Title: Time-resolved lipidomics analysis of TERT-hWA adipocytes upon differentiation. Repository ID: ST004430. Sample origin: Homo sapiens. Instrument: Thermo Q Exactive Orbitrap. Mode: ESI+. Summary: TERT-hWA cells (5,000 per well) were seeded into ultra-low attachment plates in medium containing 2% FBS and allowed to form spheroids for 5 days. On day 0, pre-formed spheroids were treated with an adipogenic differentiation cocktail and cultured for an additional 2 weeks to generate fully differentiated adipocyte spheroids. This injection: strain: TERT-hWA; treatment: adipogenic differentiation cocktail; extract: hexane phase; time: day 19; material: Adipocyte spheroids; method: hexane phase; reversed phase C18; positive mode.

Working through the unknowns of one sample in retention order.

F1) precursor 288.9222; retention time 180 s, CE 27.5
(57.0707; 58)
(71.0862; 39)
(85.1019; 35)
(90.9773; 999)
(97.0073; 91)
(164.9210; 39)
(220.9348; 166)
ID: Likely inorganic or metal-containing ion. This scan alone may not settle the call. (p = 0.78) The spectrum may be mixed.

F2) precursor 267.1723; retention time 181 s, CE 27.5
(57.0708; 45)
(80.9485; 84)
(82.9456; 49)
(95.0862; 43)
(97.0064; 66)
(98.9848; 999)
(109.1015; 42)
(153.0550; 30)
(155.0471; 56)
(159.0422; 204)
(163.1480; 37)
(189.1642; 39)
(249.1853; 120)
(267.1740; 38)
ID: [M+H]+ of C12H27O4P; probably Tributyl phosphate, CCCCOP(=O)(OCCCC)OCCCC or a near isomer. Class: Organic phosphoric acids and derivatives. (p = 0.72) The spectrum may be mixed.
Structure candidates for C12H27O4P [M+H]+, most likely first: 0.39 Tributyl phosphate, CCCCOP(=O)(OCCCC)OCCCC; 0.04 Triisobutyl phosphate, CC(C)COP(=O)(OCC(C)C)OCC(C)C; 0.57 none of these
Peak formulas, by exact mass: m/z 57.0708 C4H9+; m/z 95.0862 C7H11+; m/z 98.9848 H4O4P+; m/z 109.1015 C8H13+; m/z 155.0471 C4H12O4P+; m/z 267.1740 precursor

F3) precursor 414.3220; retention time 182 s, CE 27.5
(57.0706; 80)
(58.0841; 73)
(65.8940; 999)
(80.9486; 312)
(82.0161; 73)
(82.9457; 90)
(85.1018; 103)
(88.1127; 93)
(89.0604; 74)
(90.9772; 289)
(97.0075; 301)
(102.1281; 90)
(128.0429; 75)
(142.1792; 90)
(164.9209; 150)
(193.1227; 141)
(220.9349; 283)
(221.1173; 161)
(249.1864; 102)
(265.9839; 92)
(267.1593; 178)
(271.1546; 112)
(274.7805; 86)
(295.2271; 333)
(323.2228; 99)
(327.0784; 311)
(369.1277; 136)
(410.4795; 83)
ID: Composition C23H44NO5+; not identified further. This scan alone may not settle the call. Some main peaks are unassigned, so the spectrum may be mixed.

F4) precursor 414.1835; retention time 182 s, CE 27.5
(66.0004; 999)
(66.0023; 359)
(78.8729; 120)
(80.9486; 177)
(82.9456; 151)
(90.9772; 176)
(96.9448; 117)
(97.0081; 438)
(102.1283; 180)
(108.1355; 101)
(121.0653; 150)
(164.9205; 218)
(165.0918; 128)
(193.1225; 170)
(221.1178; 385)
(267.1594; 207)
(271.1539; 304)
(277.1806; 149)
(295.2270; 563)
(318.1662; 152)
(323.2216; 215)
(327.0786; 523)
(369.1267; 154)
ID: Fragments with one fitting formula: 165.0918 C10H13O2+, 121.0653 C8H9O+, 102.1283 C6H16N+. No formula scored well. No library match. The spectrum may be mixed.

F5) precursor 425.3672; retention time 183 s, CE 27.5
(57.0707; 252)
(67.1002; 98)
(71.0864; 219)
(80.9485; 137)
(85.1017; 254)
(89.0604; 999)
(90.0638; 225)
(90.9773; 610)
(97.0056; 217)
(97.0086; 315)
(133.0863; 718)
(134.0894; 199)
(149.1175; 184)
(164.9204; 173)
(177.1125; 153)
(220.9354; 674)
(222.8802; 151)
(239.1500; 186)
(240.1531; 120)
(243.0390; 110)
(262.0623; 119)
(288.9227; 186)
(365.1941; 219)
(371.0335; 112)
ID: Composition C22H50NO6+; not identified further. The selected precursor is its M+1 isotope peak.

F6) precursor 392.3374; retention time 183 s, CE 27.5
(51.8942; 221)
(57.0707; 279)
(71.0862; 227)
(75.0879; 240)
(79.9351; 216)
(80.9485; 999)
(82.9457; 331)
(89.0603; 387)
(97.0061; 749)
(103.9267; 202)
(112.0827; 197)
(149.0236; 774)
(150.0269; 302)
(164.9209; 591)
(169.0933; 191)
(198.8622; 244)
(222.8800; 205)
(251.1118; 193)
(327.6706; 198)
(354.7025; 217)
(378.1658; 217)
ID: Best ion formula, uncertain: C21H46NO5+. This spectrum alone may not be enough to confirm it. Some main peaks are unassigned, so the spectrum may be mixed.

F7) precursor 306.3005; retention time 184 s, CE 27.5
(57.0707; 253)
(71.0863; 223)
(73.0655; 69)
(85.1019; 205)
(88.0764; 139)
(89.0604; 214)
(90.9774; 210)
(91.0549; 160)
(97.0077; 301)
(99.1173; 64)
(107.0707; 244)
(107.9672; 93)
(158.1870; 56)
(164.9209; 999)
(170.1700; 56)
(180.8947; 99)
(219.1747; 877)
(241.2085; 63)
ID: Likely formula C17H36O3 ([M+NH4]+, ion C17H40NO3+). Some main peaks are unassigned, so the spectrum may be mixed.

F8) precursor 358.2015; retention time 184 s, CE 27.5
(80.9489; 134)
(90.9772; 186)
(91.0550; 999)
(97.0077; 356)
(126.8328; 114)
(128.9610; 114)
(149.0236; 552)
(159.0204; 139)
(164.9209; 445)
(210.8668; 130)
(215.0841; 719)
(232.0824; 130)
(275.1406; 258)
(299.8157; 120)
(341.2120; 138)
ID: Best ion formula, uncertain: C21H28NO4+. This spectrum alone may not be enough to confirm it. Some main peaks are unassigned, so the spectrum may be mixed.

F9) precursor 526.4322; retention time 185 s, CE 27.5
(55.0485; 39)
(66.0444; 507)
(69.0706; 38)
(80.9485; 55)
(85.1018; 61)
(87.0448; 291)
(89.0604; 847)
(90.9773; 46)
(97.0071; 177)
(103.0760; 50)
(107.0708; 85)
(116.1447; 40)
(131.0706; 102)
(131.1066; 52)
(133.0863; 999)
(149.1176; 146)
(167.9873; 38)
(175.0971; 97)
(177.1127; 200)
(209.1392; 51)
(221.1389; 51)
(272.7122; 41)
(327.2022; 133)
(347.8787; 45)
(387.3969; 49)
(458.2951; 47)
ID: Likely formula C27H56O8 ([M+NH4]+, ion C27H60NO8+). (p = 0.86).
Structure candidates for C27H56O8 [M+NH4]+, most likely first: 0.26 CCCCCCCCCCCCCOCCOCCOCCOCCOCCOCCOCCO; 0.07 CC(C)CCCCCCCCCCOCCOCCOCCOCCOCCOCCOCCO; 0.04 CCCCCCCCCCCC(C)OCCOCCOCCOCCOCCOCCOCCO (in silico); 0.63 none of these
Peak formulas, by exact mass: m/z 85.1018 C6H13+; m/z 87.0448 C4H7O2+; m/z 103.0760 C5H11O2+; m/z 107.0708 C4H11O3+; m/z 131.0706 C6H11O3+; m/z 131.1066 C7H15O2+; m/z 149.1176 C7H17O3+; m/z 175.0971 C8H15O4+; m/z 209.1392 C9H21O5+; m/z 327.2022 C14H31O8+

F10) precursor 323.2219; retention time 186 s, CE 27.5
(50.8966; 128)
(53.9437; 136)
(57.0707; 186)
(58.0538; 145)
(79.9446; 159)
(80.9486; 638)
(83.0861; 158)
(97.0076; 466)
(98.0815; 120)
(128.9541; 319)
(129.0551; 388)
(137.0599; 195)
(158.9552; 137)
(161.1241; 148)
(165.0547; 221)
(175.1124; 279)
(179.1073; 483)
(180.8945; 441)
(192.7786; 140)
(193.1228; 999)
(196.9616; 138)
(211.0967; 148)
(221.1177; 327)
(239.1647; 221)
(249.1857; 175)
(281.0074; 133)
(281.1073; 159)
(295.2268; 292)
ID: Mass differences fit CO to 295.2268. Fragments with one fitting formula: 129.0551 C6H9O3+, 83.0861 C6H11+. No formula scored well. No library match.

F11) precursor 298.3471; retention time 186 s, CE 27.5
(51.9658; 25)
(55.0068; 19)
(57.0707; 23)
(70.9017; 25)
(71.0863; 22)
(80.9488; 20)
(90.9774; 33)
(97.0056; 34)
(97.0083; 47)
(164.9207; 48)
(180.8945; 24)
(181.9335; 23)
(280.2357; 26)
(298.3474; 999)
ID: Best ion formula, uncertain: C20H44N+. This scan alone may not settle the call.

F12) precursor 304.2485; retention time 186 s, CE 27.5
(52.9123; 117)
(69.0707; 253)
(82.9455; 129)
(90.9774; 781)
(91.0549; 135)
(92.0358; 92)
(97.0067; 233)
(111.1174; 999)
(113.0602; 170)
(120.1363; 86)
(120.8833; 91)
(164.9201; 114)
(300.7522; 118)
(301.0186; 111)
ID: Composition C16H34NO4+; not identified further. This scan alone may not settle the call.

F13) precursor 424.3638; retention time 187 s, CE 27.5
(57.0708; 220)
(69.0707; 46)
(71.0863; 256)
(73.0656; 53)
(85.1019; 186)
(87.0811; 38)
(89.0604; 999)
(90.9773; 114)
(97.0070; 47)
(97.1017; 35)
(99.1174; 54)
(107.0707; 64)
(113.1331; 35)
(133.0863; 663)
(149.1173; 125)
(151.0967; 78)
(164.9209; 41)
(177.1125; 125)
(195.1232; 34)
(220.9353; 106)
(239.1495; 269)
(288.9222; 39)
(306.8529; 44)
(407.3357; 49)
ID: Tentatively Laureth-5, CCCCCCCCCCCCOCCOCCOCCOCCOCCO or a related isomer (C22H46O6, [M+NH4]+). Class: Organooxygen compounds. (p = 0.68).
Structure candidates for C22H46O6 [M+NH4]+, most likely first: 0.68 Laureth-5, CCCCCCCCCCCCOCCOCCOCCOCCOCCO; 0.07 CCCCCC(C)CCCCCOCCOCCOCCOCCOCCO; 0.06 CCCCCCCCC(C)CCOCCOCCOCCOCCOCCO; 0.03 CCCCCCC(C)CCCCOCCOCCOCCOCCOCCO; 0.16 none of these
Peak formulas, by exact mass: m/z 57.0708 C4H9+; m/z 69.0707 C5H9+; m/z 71.0863 C5H11+; m/z 73.0656 C4H9O+; m/z 85.1019 C6H13+; m/z 99.1174 C7H15+; m/z 107.0707 C4H11O3+; m/z 149.1173 C7H17O3+; m/z 151.0967 C6H15O4+; m/z 239.1495 C10H23O6+

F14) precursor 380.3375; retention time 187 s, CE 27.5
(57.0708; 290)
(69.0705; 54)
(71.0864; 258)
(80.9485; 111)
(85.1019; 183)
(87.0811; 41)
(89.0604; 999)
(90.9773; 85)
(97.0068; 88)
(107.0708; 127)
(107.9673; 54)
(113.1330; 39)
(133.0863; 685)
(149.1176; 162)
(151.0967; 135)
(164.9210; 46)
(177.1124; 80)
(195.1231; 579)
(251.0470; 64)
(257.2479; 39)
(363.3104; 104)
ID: Tentatively 3,6,9,12-Tetraoxatetracosan-1-ol, CCCCCCCCCCCCOCCOCCOCCOCCO or a related isomer (C20H42O5, [M+NH4]+). Class: Organooxygen compounds. (p = 0.59).
Structure candidates for C20H42O5 [M+NH4]+, most likely first: 0.59 3,6,9,12-Tetraoxatetracosan-1-ol, CCCCCCCCCCCCOCCOCCOCCOCCO; 0.15 2-[2-[2-(2-dodecan-2-yloxyethoxy)ethoxy]ethoxy]ethanol, CCCCCCCCCCC(C)OCCOCCOCCOCCO; 0.26 none of these
Peak formulas, by exact mass: m/z 57.0708 C4H9+; m/z 69.0705 C5H9+; m/z 71.0864 C5H11+; m/z 85.1019 C6H13+; m/z 87.0811 C5H11O+; m/z 107.0708 C4H11O3+; m/z 149.1176 C7H17O3+; m/z 151.0967 C6H15O4+; m/z 195.1231 C8H19O5+

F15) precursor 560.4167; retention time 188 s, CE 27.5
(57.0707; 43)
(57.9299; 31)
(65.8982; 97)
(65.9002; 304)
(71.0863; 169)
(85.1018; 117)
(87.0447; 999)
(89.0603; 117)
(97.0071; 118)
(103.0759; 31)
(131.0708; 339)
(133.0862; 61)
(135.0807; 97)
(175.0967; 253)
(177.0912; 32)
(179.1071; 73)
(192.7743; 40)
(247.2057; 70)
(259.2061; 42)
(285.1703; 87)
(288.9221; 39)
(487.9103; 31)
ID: Best ion formula, uncertain: C30H58NO8+. (p = 0.66).
Peak formulas, by exact mass: m/z 57.0707 C4H9+; m/z 71.0863 C5H11+; m/z 85.1018 C6H13+; m/z 87.0447 C4H7O2+; m/z 131.0708 C6H11O3+; m/z 135.0807 C9H11O+; m/z 175.0967 C8H15O4+; m/z 179.1071 C11H15O2+; m/z 259.2061 C18H27O+; m/z 285.1703 C15H25O5+
